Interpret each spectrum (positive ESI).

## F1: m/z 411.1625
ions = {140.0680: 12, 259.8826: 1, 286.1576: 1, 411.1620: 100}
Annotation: Ion formula C18H28NaO9+; adduct and structure open. This ion alone may not settle the call. Retention 89 s.

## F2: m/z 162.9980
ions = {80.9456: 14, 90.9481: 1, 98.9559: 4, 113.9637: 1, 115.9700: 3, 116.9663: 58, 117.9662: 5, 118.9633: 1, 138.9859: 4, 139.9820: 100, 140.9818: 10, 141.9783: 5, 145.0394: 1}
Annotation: Likely inorganic or metal-containing ion. Retention 89 s.

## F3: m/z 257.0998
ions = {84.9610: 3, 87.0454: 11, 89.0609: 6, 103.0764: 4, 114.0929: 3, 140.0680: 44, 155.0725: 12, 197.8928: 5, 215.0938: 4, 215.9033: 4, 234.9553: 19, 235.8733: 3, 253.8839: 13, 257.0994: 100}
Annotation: Ion formula probably C10H18NaO6+. This ion alone may not settle the call. Retention 90 s.

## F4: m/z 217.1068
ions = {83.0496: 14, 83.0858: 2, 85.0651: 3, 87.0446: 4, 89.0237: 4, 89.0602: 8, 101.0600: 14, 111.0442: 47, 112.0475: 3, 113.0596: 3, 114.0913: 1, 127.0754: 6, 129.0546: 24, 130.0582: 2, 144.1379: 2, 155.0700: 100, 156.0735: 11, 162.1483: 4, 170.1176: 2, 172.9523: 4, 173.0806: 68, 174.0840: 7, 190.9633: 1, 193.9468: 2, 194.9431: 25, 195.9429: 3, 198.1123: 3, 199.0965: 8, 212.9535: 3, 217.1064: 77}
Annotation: Ion formula probably C10H17O5+. Retention 90 s.
Assigned peaks: 217.1064 C10H17O5+ (precursor) | 199.0965 C10H15O4+ loss of H2O | 129.0546 C6H9O3+ loss of C4H8O2 | 127.0754 C7H11O2+ loss of C3H6O3 | 111.0442 C6H7O2+ loss of C4H10O3 | 101.0600 C5H9O2+ loss of C5H8O3 | 89.0602 C4H9O2+ loss of C6H8O3 | 89.0237 C3H5O3+ loss of C7H12O2 | 87.0446 C4H7O2+ loss of C6H10O3 | 83.0496 C5H7O+ loss of C5H10O4

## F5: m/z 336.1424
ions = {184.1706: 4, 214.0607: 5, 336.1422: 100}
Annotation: Ion formula probably C16H19N5NaO2+. This scan alone may not settle the call. Retention 91 s.

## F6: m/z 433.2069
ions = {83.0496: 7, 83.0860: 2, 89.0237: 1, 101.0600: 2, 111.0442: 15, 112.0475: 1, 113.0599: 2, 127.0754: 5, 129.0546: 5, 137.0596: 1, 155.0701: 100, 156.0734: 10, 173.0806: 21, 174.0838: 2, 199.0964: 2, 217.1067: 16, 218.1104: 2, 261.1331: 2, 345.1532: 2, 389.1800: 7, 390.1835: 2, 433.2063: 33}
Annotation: Tentatively 1,4,7,14,17,20-hexaoxacyclohexacosane-8,13,21,26-tetrone, O=C1CCCCC(=O)OCCOCCOC(=O)CCCCC(=O)OCCOCCO1 (C20H32O10, [M+H]+). Likely class: Carboxylic acids and derivatives. Retention 92 s.
Assigned peaks: 433.2063 C20H33O10+ (precursor) | 389.1800 C18H29O9+ loss of C2H4O | 217.1067 C10H17O5+ | 129.0546 C6H9O3+ | 127.0754 C7H11O2+ | 111.0442 C6H7O2+ | 83.0496 C5H7O+
Ranked candidates for C20H32O10 [M+H]+: 1,4,7,14,17,20-hexaoxacyclohexacosane-8,13,21,26-tetrone, O=C1CCCCC(=O)OCCOCCOC(=O)CCCCC(=O)OCCOCCO1 (67%) | not listed (33%)

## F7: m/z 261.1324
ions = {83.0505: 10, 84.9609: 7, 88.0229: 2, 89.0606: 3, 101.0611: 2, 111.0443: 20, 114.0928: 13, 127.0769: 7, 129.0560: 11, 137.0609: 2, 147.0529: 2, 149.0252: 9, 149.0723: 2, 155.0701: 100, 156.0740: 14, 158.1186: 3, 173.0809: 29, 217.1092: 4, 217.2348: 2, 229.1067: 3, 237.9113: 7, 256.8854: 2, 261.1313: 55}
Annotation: Probably not a sample metabolite as such: magnesium adduct ion, MgC12H19N3O2+. Retention 93 s.

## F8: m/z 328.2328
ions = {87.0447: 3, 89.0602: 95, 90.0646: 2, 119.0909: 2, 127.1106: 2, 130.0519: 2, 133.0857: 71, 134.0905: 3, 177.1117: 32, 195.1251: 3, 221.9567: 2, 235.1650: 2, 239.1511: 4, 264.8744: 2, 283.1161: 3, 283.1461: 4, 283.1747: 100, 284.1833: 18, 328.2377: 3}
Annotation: Tentatively CCOCCOCCOCCOCCOCCOCCO (C14H30O7, [M+NH4]+). Retention 94 s.
Assigned peaks: 283.1747 C12H27O7+ loss of C2H7N | 239.1511 C10H23O6+ loss of C4H11NO | 177.1117 C8H17O4+ loss of C6H17NO3 | 89.0602 C4H9O2+
Ranked candidates for C14H30O7 [M+NH4]+: CCOCCOCCOCCOCCOCCOCCO (62%) | not listed (38%)

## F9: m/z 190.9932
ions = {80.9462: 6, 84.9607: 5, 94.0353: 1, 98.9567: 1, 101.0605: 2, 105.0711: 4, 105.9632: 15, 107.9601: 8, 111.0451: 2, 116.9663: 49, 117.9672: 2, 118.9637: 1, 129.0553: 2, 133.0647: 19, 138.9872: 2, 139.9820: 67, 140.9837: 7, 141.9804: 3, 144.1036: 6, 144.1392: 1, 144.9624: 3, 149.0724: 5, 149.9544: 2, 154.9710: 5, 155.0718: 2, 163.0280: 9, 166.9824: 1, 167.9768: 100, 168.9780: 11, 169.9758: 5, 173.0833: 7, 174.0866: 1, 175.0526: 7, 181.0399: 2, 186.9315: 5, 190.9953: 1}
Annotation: Likely inorganic or metal-containing ion. Retention 94 s.

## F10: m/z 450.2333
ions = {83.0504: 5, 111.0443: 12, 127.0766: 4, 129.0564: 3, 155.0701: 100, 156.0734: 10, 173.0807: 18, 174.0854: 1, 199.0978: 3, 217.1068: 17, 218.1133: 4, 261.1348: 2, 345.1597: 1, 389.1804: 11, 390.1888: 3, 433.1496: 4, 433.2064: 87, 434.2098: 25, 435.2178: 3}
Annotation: Likely 1,4,7,14,17,20-hexaoxacyclohexacosane-8,13,21,26-tetrone, O=C1CCCCC(=O)OCCOCCOC(=O)CCCCC(=O)OCCOCCO1 (C20H32O10, [M+NH4]+). Retention 94 s.
Assigned peaks: 433.2064 C20H33O10+ loss of NH3 | 389.1804 C18H29O9+ loss of C2H7NO | 217.1068 C10H17O5+ | 111.0443 C6H7O2+ | 83.0504 C5H7O+
Ranked candidates for C20H32O10 [M+NH4]+: 1,4,7,14,17,20-hexaoxacyclohexacosane-8,13,21,26-tetrone, O=C1CCCCC(=O)OCCOCCOC(=O)CCCCC(=O)OCCOCCO1 (74%) | not listed (26%)

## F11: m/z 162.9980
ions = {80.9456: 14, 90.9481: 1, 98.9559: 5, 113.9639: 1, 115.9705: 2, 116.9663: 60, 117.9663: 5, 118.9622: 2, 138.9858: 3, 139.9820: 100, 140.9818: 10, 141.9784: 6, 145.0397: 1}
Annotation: Likely inorganic or metal-containing ion. Retention 95 s.

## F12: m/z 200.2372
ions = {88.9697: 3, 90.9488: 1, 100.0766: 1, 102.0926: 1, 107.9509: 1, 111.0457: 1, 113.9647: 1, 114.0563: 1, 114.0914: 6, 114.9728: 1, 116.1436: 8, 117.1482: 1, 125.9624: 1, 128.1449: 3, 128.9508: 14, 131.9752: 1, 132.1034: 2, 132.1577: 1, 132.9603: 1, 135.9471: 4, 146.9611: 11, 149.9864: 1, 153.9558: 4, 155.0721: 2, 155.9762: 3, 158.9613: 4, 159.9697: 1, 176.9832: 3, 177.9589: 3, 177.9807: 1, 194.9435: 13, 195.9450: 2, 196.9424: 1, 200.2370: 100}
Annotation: Ion formula probably C13H30N+. This scan alone may not settle the call. Retention 96 s.

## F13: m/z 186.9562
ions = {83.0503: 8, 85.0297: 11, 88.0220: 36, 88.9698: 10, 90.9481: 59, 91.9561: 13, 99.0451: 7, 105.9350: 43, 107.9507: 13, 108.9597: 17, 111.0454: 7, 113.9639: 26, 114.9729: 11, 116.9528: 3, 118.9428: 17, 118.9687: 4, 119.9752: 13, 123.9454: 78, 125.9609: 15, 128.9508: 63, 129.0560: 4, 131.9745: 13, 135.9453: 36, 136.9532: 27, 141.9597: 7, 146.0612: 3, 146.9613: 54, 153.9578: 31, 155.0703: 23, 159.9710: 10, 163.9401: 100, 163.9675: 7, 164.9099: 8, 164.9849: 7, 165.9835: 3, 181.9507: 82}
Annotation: Likely inorganic or metal-containing ion. Retention 96 s.

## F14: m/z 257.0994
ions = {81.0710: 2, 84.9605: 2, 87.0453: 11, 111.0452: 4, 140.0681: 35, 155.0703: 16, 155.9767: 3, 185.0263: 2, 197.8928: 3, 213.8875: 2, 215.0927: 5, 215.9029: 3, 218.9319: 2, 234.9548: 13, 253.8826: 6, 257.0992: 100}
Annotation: Ion formula C10H18NaO6+; adduct and structure open. This ion alone may not settle the call. Retention 96 s.

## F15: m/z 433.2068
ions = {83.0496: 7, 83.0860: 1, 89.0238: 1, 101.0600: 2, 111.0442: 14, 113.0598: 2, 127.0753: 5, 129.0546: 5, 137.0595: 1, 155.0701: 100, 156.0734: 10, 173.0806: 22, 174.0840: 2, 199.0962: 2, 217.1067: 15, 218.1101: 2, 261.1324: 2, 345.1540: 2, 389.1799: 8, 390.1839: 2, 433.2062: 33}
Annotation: Tentatively 1,4,7,14,17,20-hexaoxacyclohexacosane-8,13,21,26-tetrone, O=C1CCCCC(=O)OCCOCCOC(=O)CCCCC(=O)OCCOCCO1 (C20H32O10, [M+H]+). Likely class: Carboxylic acids and derivatives. Retention 98 s.
Assigned peaks: 433.2062 C20H33O10+ (precursor) | 389.1799 C18H29O9+ loss of C2H4O | 217.1067 C10H17O5+ | 129.0546 C6H9O3+ | 127.0753 C7H11O2+ | 111.0442 C6H7O2+ | 83.0496 C5H7O+
Ranked candidates for C20H32O10 [M+H]+: 1,4,7,14,17,20-hexaoxacyclohexacosane-8,13,21,26-tetrone, O=C1CCCCC(=O)OCCOCCOC(=O)CCCCC(=O)OCCOCCO1 (67%) | not listed (33%)

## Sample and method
Sample origin: Homo sapiens
Mass spectrometer: Q Exactive
Study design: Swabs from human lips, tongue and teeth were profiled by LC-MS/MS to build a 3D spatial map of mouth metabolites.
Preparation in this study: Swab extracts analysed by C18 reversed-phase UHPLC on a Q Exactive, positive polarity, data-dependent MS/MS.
Method: C18 RP-UHPLC, Q Exactive, positive mode
Material: mouth swab
Title: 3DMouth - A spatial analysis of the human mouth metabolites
Keywords: Human, Swab, Mouth, Teeth
Repository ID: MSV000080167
